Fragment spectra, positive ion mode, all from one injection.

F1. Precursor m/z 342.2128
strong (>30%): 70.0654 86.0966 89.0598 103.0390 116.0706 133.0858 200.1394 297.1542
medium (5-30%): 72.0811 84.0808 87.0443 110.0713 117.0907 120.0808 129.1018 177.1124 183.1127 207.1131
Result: Best ion formula, uncertain: C14H32NO8+. Observed at 1.6 min.
Peaks:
87.0443 = C4H7O2+
89.0598 = C4H9O2+
103.0390 = C4H7O3+
117.0907 = C6H13O2+
133.0858 = C6H13O3+
177.1124 = C8H17O4+
297.1542 = C12H25O8+ loss of C2H7N

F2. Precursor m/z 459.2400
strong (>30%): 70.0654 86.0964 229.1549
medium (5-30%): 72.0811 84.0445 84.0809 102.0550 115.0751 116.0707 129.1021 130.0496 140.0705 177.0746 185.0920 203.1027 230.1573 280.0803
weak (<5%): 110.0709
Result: By mass alone: 130.0496 C5H8NO3+, 116.0707 C5H10NO2+, 102.0550 C4H8NO2+, 86.0964 C5H12N+, 84.0809 C5H10N+, 84.0445 C4H6NO+, 72.0811 C4H10N+, 70.0654 C4H8N+. Possible markers: 86.0964 (leucine or isoleucine immonium), 70.0654 (proline immonium). Observed at 1.6 min.

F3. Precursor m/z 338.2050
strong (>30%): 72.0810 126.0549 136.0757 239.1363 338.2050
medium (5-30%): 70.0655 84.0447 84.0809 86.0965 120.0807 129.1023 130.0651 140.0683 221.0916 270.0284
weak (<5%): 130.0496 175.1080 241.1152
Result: C15H29N3NaO4+; most likely C15H29N3O4 as [M+Na]+. No structure assigned. A better scan would help confirm this. Observed at 1.6 min.
Peaks:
70.0655 = C4H8N+
72.0810 = C4H10N+
84.0447 = C4H6NO+
84.0809 = C5H10N+
86.0965 = C5H12N+
120.0807 = C8H10N+
126.0549 = C6H8NO2+
129.1023 = C6H13N2O+
130.0496 = C5H8NO3+
130.0651 = C9H8N+
136.0757 = C8H10NO+
140.0683 = C5H11NNaO2+
175.1080 = C7H15N2O3+
239.1363 = C10H20N2NaO3+ loss of C5H9NO
241.1152 = C9H18N2NaO4+ loss of C6H11N
338.2050 = C15H29N3NaO4+ precursor
Candidates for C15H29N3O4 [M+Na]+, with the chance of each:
CC(C)C(N)C(=O)NC(C(=O)NC(C(=O)O)C(C)C)C(C)C: 32%
2-[2-(2-aminopentanoylamino)pentanoylamino]pentanoic acid, CCCC(N)C(=O)NC(CCC)C(=O)NC(CCC)C(=O)O: 10%
other: 58%

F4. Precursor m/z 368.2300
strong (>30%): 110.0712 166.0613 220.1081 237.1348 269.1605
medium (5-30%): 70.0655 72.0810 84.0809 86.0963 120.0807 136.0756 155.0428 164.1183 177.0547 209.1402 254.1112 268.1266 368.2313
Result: Tentatively CC(C)CC(NC(=O)C(Cc1cnc[nH]1)NC(=O)C(N)C(C)C)C(=O)O or a related isomer (C17H29N5O4, [M+H]+). Likely class: Polypeptides. Observed at 1.6 min.
Peaks:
70.0655 = C4H8N+
72.0810 = C4H10N+
84.0809 = C5H10N+
86.0963 = C5H12N+
110.0712 = C5H8N3+
120.0807 = C8H10N+
136.0756 = C8H10NO+
164.1183 = C9H14N3+
166.0613 = C7H8N3O2+
177.0547 = C10H9O3+
209.1402 = C10H17N4O+
220.1081 = C11H14N3O2+
237.1348 = C11H17N4O2+
269.1605 = C12H21N4O3+ loss of C5H9NO
368.2313 = C17H30N5O4+ precursor
Candidates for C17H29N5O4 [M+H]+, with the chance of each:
CCC(C)C(NC(=O)C(Cc1cnc[nH]1)NC(=O)C(N)C(C)C)C(=O)O: 12%
CC(C)CC(NC(=O)C(Cc1cnc[nH]1)NC(=O)C(N)C(C)C)C(=O)O: 12%
other: 76%

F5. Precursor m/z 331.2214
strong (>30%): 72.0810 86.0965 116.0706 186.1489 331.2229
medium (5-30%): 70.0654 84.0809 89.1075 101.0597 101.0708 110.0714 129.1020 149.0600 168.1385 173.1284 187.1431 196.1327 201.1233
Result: C16H31N2O5+; most likely C16H30N2O5 as [M+H]+. No structure assigned. Likely class: Carboxylic acids and derivatives. Observed at 1.7 min.
Peaks:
70.0654 = C4H8N+
72.0810 = C4H10N+
84.0809 = C5H10N+
86.0965 = C5H12N+
89.1075 = C4H13N2+
101.0597 = C5H9O2+
101.0708 = C4H9N2O+
116.0706 = C5H10NO2+
129.1020 = C6H13N2O+
149.0600 = C9H9O2+
168.1385 = C10H18NO+
173.1284 = C8H17N2O2+
186.1489 = C10H20NO2+
196.1327 = C11H18NO2+
201.1233 = C9H17N2O3+
331.2229 = C16H31N2O5+ precursor

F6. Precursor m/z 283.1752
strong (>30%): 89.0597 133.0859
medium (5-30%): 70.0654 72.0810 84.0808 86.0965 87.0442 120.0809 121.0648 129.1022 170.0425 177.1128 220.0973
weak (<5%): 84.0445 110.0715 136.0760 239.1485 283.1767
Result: By mass alone: 133.0859 C6H13O3+, 129.1022 C6H13N2O+, 120.0809 C8H10N+, 89.0597 C4H9O2+, 86.0965 C5H12N+, 84.0808 C5H10N+, 72.0810 C4H10N+, 70.0654 C4H8N+. Possible markers: 133.0859 (polyethylene glycol unit), 89.0597 (polyethylene glycol unit), 84.0808 (lysine or pipecolate immonium). Observed at 1.8 min.

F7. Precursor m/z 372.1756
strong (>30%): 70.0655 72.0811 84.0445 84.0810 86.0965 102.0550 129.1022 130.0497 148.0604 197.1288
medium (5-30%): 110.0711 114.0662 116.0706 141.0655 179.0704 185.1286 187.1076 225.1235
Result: C16H26N3O7+; most likely C16H25N3O7 as [M+H]+. No structure assigned. Likely class: Polypeptides. Observed at 1.8 min.
Peaks:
70.0655 = C4H8N+
72.0811 = C4H10N+
84.0445 = C4H6NO+
84.0810 = C5H10N+
86.0965 = C5H12N+
102.0550 = C4H8NO2+
110.0711 = C5H8N3+
114.0662 = C4H8N3O+
116.0706 = C5H10NO2+
129.1022 = C6H13N2O+
130.0497 = C5H8NO3+
141.0655 = C6H9N2O2+
148.0604 = C5H10NO4+
179.0704 = C10H11O3+
185.1286 = C9H17N2O2+
187.1076 = C8H15N2O3+
197.1288 = C10H17N2O2+
225.1235 = C11H17N2O3+
Candidates, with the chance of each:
CC(C)CC(NC(=O)C1CCC(=O)N1)C(=O)NC(CCC(=O)O)C(=O)O as [M+H]+ (in silico): 15%
Glu-Leu-Glu, CC(C)CC(NC(=O)C(N)CCC(=O)O)C(=O)NC(CCC(=O)O)C(=O)O as [M+H-H2O]+: 10%
other: 75%

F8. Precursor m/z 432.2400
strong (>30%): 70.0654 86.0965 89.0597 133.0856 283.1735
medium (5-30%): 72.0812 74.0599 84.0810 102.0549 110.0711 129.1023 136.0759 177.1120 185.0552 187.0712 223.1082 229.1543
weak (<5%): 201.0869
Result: By mass alone: 136.0759 C8H10NO+, 129.1023 C6H13N2O+, 110.0711 C5H8N3+, 102.0549 C4H8NO2+, 89.0597 C4H9O2+, 86.0965 C5H12N+, 84.0810 C5H10N+, 74.0599 C3H8NO+, 72.0812 C4H10N+, 70.0654 C4H8N+. Possible markers: 89.0597 (polyethylene glycol unit), 86.0965 (leucine or isoleucine immonium), 70.0654 (proline immonium). Observed at 1.8 min.

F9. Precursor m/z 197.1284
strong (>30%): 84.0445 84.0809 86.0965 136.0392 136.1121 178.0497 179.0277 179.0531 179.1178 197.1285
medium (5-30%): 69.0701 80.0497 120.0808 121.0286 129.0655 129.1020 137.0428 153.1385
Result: Tentatively Fasoracetam, O=C1CCC(C(=O)N2CCCCC2)N1 (C10H16N2O2, [M+H]+). Observed at 1.9 min.
Peaks:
69.0701 = C5H9+
80.0497 = C5H6N+
84.0445 = C4H6NO+
84.0809 = C5H10N+
86.0965 = C5H12N+
120.0808 = C8H10N+ loss of C2H7NO2
129.0655 = C5H9N2O2+ loss of C5H8
129.1020 = C6H13N2O+ loss of C4H4O
136.1121 = C9H14N+ loss of CH3NO2
153.1385 = C9H17N2+ loss of CO2
179.1178 = C10H15N2O+ loss of H2O
197.1285 = C10H17N2O2+ precursor
Candidates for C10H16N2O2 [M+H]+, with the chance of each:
Fasoracetam, O=C1CCC(C(=O)N2CCCCC2)N1: 58%
other: 42%

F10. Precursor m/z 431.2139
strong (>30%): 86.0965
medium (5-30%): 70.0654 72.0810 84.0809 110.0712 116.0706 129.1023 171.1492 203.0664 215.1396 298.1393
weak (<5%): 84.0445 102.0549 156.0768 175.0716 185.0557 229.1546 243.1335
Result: Best ion formula, uncertain: C18H31N4O8+. The call may need more than this one scan. Observed at 2.0 min.
Peaks:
70.0654 = C4H8N+
72.0810 = C4H10N+
84.0445 = C4H6NO+
84.0809 = C5H10N+
86.0965 = C5H12N+
102.0549 = C4H8NO2+
110.0712 = C5H8N3+
116.0706 = C5H10NO2+
129.1023 = C6H13N2O+
156.0768 = C6H10N3O2+
171.1492 = C9H19N2O+
175.0716 = C6H11N2O4+
185.0557 = C7H9N2O4+
203.0664 = C7H11N2O5+
215.1396 = C10H19N2O3+
229.1546 = C11H21N2O3+
243.1335 = C11H19N2O4+
298.1393 = C13H20N3O5+

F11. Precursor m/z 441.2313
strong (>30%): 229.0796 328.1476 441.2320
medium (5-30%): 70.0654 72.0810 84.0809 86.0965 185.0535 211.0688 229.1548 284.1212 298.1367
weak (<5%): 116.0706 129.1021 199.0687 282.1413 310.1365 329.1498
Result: Best ion formula, uncertain: C18H34N4NaO7+. Observed at 2.2 min.
Peaks:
70.0654 = C4H8N+
72.0810 = C4H10N+
84.0809 = C5H10N+
86.0965 = C5H12N+
116.0706 = C5H10NO2+
129.1021 = C6H13N2O+
185.0535 = C5H10N2NaO4+
199.0687 = C6H12N2NaO4+
211.0688 = C7H12N2NaO4+
229.0796 = C7H14N2NaO5+
229.1548 = C11H21N2O3+
282.1413 = C11H21N3NaO4+
284.1212 = C10H19N3NaO5+
298.1367 = C11H21N3NaO5+
310.1365 = C12H21N3NaO5+
328.1476 = C12H23N3NaO6+
441.2320 = C18H34N4NaO7+ precursor

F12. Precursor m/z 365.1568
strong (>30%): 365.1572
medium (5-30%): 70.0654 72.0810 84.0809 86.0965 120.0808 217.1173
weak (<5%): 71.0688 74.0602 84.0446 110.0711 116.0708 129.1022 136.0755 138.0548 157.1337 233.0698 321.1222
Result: By mass alone: 157.1337 C8H17N2O+, 129.1022 C6H13N2O+, 120.0808 C8H10N+, 116.0708 C5H10NO2+, 110.0711 C5H8N3+, 86.0965 C5H12N+, 84.0809 C5H10N+, 84.0446 C4H6NO+, 74.0602 C3H8NO+, 72.0810 C4H10N+, 70.0654 C4H8N+. Possible markers: 120.0808 (phenylalanine immonium), 86.0965 (leucine or isoleucine immonium), 84.0809 (lysine or pipecolate immonium). Tentative formulas, best first: C15H21N6O5+ 0.26. Observed at 2.2 min.

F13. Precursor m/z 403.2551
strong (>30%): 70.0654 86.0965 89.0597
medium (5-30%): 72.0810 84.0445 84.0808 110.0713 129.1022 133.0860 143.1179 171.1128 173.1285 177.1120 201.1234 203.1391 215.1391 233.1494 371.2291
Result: C18H35N4O6+; most likely C18H34N4O6 as [M+H]+. No structure assigned. Observed at 2.4 min.
Peaks:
70.0654 = C4H8N+
72.0810 = C4H10N+
84.0445 = C4H6NO+
84.0808 = C5H10N+
86.0965 = C5H12N+
89.0597 = C4H9O2+
110.0713 = C5H8N3+
129.1022 = C6H13N2O+
133.0860 = C6H13O3+
143.1179 = C7H15N2O+
171.1128 = C8H15N2O2+
173.1285 = C8H17N2O2+
177.1120 = C8H17O4+
201.1234 = C9H17N2O3+
203.1391 = C9H19N2O3+
215.1391 = C10H19N2O3+
233.1494 = C10H21N2O4+
371.2291 = C17H31N4O5+ loss of CH4O

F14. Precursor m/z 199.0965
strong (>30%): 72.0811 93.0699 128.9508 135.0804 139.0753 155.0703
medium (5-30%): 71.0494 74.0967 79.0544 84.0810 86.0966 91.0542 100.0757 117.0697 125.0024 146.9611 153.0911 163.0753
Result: Mass differences fit 2 H2O to 163.0753, CH2O2 to 153.0911, C2H4O2 to 139.0753, CH2O2 + H2O to 135.0804. By mass alone: 155.0703 C8H11O3+, 135.0804 C9H11O+, 93.0699 C7H9+, 91.0542 C7H7+, 79.0544 C6H7+, 71.0494 C4H7O+. Possible markers: 91.0542 (benzyl or tropylium). Observed at 2.5 min.

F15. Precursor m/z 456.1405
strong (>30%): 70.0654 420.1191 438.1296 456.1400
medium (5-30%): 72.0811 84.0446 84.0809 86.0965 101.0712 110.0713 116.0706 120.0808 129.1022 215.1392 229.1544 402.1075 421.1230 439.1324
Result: Best ion formula, uncertain: C22H22N3O8+. Observed at 2.5 min.
Peaks:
70.0654 = C4H8N+
72.0811 = C4H10N+
84.0446 = C4H6NO+
84.0809 = C5H10N+
86.0965 = C5H12N+
101.0712 = C4H9N2O+
110.0713 = C5H8N3+
116.0706 = C5H10NO2+
120.0808 = C8H10N+
129.1022 = C6H13N2O+
402.1075 = C22H16N3O5+ loss of 3 H2O
420.1191 = C22H18N3O6+ loss of 2 H2O
438.1296 = C22H20N3O7+ loss of H2O
456.1400 = C22H22N3O8+ precursor

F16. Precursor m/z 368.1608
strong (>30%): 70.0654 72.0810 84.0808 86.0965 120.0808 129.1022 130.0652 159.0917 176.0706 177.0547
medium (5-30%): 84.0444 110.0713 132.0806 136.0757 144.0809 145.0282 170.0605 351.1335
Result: Best ion formula, uncertain: C20H22N3O4+. Likely class: Carboxylic acids and derivatives. Observed at 2.5 min.
Peaks:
70.0654 = C4H8N+
72.0810 = C4H10N+
84.0444 = C4H6NO+
84.0808 = C5H10N+
86.0965 = C5H12N+
110.0713 = C5H8N3+
120.0808 = C8H10N+
129.1022 = C6H13N2O+
130.0652 = C9H8N+
132.0806 = C9H10N+
136.0757 = C8H10NO+
144.0809 = C10H10N+
145.0282 = C9H5O2+
159.0917 = C10H11N2+
170.0605 = C11H8NO+
176.0706 = C10H10NO2+
177.0547 = C10H9O3+
351.1335 = C20H19N2O4+ loss of NH3

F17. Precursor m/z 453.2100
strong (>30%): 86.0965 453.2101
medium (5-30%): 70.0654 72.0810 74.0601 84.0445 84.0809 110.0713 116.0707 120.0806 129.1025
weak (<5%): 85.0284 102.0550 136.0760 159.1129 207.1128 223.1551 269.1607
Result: By mass alone: 159.1129 C7H15N2O2+, 136.0760 C8H10NO+, 129.1025 C6H13N2O+, 120.0806 C8H10N+, 116.0707 C5H10NO2+, 110.0713 C5H8N3+, 102.0550 C4H8NO2+, 86.0965 C5H12N+, 85.0284 C4H5O2+, 84.0809 C5H10N+, 84.0445 C4H6NO+, 74.0601 C3H8NO+, 72.0810 C4H10N+, 70.0654 C4H8N+. Possible markers: 120.0806 (phenylalanine immonium), 110.0713 (histidine immonium), 86.0965 (leucine or isoleucine immonium). Observed at 2.6 min.

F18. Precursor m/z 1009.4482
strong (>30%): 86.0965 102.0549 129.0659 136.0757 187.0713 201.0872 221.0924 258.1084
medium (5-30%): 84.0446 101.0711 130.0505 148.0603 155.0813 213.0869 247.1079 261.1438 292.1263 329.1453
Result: By mass alone: 136.0757 C8H10NO+, 130.0505 C5H8NO3+, 129.0659 C5H9N2O2+, 102.0549 C4H8NO2+, 101.0711 C4H9N2O+, 86.0965 C5H12N+, 84.0446 C4H6NO+. Possible markers: 136.0757 (tyrosine immonium), 86.0965 (leucine or isoleucine immonium), 84.0446 (glutamate or glutamine fragment). Observed at 2.7 min.

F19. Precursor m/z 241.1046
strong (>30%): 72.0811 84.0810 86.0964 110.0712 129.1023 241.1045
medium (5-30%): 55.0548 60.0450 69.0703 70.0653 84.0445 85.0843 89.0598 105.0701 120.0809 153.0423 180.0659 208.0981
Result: By mass alone: 129.1023 C6H13N2O+, 120.0809 C8H10N+, 110.0712 C5H8N3+, 105.0701 C8H9+, 89.0598 C4H9O2+, 86.0964 C5H12N+, 84.0810 C5H10N+, 84.0445 C4H6NO+, 72.0811 C4H10N+, 70.0653 C4H8N+, 69.0703 C5H9+, 60.0450 C2H6NO+, 55.0548 C4H7+. Possible markers: 120.0809 (phenylalanine immonium), 110.0712 (histidine immonium), 86.0964 (leucine or isoleucine immonium). Tentative formulas, best first: C8H13N6O3+ 0.21. Observed at 2.7 min.

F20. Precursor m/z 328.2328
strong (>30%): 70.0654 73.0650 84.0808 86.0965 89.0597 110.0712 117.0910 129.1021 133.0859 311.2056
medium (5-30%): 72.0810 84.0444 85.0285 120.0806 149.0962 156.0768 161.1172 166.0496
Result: Ion formula C14H34NO7+; adduct and structure open. A better scan would help confirm this. Observed at 2.8 min.
Peaks:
73.0650 = C4H9O+
85.0285 = C4H5O2+
89.0597 = C4H9O2+
117.0910 = C6H13O2+
133.0859 = C6H13O3+
149.0962 = C10H13O+
161.1172 = C8H17O3+
311.2056 = C14H31O7+ loss of NH3

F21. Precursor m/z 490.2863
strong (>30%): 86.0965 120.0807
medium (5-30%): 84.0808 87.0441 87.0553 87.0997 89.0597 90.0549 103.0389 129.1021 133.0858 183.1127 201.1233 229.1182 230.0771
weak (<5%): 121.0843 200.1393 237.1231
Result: By mass alone: 129.1021 C6H13N2O+, 120.0807 C8H10N+, 103.0389 C4H7O3+, 90.0549 C3H8NO2+, 89.0597 C4H9O2+, 87.0553 C3H7N2O+, 87.0441 C4H7O2+, 86.0965 C5H12N+, 84.0808 C5H10N+. Possible markers: 120.0807 (phenylalanine immonium), 86.0965 (leucine or isoleucine immonium), 84.0808 (lysine or pipecolate immonium). Tentative formulas, best first: C21H40N5O8+ 0.37. Observed at 2.8 min.

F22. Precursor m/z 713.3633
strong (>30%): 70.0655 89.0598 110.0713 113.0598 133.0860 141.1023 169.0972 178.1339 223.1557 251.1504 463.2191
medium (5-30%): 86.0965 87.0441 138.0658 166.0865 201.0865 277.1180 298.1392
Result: C34H49N8O9+; most likely C34H48N8O9 as [M+H]+. No structure assigned. Likely class: Polypeptides. Observed at 2.9 min.
Peaks:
70.0655 = C4H8N+
86.0965 = C5H12N+
87.0441 = C4H7O2+
110.0713 = C5H8N3+
113.0598 = C6H9O2+
138.0658 = C6H8N3O+
141.1023 = C7H13N2O+
166.0865 = C9H12NO2+
169.0972 = C8H13N2O2+
178.1339 = C10H16N3+
201.0865 = C8H13N2O4+
223.1557 = C11H19N4O+
251.1504 = C12H19N4O2+
277.1180 = C14H17N2O4+
298.1392 = C13H20N3O5+
Candidates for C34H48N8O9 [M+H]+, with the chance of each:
CCC(C)C(NC(=O)C(N)Cc1cnc[nH]1)C(=O)N1CCCC1C(=O)NC(C)C(=O)NC(CCC(=O)O)C(=O)NC(Cc1ccccc1)C(=O)O (in silico): 11%
CC(C)CC(NC(=O)C(N)Cc1cnc[nH]1)C(=O)N1CCCC1C(=O)NC(C)C(=O)NC(CCC(=O)O)C(=O)NC(Cc1ccccc1)C(=O)O (in silico): 3%
other: 86%

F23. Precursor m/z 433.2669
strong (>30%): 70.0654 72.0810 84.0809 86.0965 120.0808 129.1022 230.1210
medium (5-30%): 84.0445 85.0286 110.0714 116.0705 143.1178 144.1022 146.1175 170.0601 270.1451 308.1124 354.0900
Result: C19H37N4O7+; most likely C19H36N4O7 as [M+H]+. No structure assigned. A better scan would help confirm this. Observed at 2.9 min.
Peaks:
70.0654 = C4H8N+
72.0810 = C4H10N+
84.0445 = C4H6NO+
84.0809 = C5H10N+
85.0286 = C4H5O2+
86.0965 = C5H12N+
110.0714 = C5H8N3+
116.0705 = C5H10NO2+
120.0808 = C8H10N+
129.1022 = C6H13N2O+
143.1178 = C7H15N2O+
144.1022 = C7H14NO2+
146.1175 = C7H16NO2+
170.0601 = C11H8NO+
270.1451 = C12H20N3O4+

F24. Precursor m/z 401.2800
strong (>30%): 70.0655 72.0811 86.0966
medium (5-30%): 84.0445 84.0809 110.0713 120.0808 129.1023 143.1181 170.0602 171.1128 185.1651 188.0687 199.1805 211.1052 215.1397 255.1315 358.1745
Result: By mass alone: 143.1181 C7H15N2O+, 129.1023 C6H13N2O+, 120.0808 C8H10N+, 110.0713 C5H8N3+, 86.0966 C5H12N+, 84.0809 C5H10N+, 84.0445 C4H6NO+, 72.0811 C4H10N+, 70.0655 C4H8N+. Possible markers: 86.0966 (leucine or isoleucine immonium), 84.0809 (lysine or pipecolate immonium), 70.0655 (proline immonium). Tentative formulas, best first: C24H37N2O3+ 0.44. Observed at 2.9 min.

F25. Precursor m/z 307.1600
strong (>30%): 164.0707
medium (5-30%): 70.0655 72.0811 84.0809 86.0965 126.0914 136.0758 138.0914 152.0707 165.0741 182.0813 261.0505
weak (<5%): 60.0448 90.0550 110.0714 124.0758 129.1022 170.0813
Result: By mass alone: 138.0914 C8H12NO+, 136.0758 C8H10NO+, 126.0914 C7H12NO+, 86.0965 C5H12N+, 84.0809 C5H10N+, 72.0811 C4H10N+, 70.0655 C4H8N+. Observed at 3.0 min.

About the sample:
Acquired on: Q Exactive
Preparation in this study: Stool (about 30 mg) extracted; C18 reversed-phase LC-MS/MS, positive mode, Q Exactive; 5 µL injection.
Run type: pooled QC
Method: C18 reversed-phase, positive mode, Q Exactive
Data set: SEED - Hyperbaric
